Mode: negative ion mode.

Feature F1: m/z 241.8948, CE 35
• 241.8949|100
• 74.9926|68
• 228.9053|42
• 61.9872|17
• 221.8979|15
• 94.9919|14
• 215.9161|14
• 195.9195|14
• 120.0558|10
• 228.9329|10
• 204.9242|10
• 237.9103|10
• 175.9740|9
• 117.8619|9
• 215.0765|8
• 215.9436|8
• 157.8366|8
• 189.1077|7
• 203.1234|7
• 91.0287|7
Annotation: Reads as inorganic or metal-containing ion. Elutes at 20.3 min.

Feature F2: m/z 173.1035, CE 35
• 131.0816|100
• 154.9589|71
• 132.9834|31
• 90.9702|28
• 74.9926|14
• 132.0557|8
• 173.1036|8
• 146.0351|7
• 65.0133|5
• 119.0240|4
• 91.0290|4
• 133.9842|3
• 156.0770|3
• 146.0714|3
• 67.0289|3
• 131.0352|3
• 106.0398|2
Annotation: Ion C6H13N4O2-, likely [M-H]- of C6H14N4O2; structure open. Some main peaks are unassigned, so the spectrum may be mixed. The spectrum may be mixed. Elutes at 19.6 min.

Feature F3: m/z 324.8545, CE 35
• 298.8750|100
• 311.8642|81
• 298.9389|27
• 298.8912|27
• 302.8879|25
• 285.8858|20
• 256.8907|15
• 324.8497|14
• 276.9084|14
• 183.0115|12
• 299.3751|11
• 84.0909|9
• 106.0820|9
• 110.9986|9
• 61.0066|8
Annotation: Reads as inorganic or metal-containing ion. Elutes at 19.3 min.

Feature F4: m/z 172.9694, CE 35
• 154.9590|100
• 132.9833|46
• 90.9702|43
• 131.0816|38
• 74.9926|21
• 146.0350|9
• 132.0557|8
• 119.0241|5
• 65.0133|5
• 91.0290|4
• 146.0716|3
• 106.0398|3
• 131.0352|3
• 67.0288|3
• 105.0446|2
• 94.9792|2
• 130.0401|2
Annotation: No confident formula. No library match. The spectrum may be mixed. Elutes at 20.0 min.

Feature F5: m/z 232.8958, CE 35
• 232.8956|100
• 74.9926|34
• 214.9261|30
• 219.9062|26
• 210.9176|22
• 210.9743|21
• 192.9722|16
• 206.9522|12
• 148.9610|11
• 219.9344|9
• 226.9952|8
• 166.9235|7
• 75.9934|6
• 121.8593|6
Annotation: Reads as inorganic or metal-containing ion. Elutes at 19.6 min.

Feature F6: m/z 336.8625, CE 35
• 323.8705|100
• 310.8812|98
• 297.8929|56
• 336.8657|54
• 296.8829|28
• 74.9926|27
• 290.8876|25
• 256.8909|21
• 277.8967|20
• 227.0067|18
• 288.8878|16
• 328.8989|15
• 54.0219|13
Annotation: Reads as inorganic or metal-containing ion. Elutes at 19.3 min.

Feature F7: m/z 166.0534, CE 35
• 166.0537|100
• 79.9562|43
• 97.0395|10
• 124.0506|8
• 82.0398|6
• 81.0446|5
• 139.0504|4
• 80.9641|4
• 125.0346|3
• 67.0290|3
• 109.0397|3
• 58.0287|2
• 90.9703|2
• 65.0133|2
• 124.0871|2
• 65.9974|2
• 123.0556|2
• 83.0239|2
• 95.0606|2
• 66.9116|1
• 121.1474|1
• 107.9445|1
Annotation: Fragments with one fitting formula: 58.0287 C2H4NO-. No confident formula. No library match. The spectrum may be mixed. Elutes at 19.9 min.

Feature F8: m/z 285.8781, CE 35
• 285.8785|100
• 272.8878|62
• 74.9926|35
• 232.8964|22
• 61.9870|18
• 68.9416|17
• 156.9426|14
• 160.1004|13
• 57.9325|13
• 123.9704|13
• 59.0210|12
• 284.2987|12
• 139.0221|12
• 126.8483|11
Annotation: Reads as inorganic or metal-containing ion. Elutes at 20.1 min.

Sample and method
Acquired on: Q Exactive
Sample: dose: 90 nM; setting: Puget Sound seawater, 8 m depth, summer; treatment: 13C7,15N-labelled homarine; latitude and longitude as deposited: 48.15 N, 123.01 W; material: marine particulate matter on filter; method: HILIC negative mode DDA; time: 6 hours
Title: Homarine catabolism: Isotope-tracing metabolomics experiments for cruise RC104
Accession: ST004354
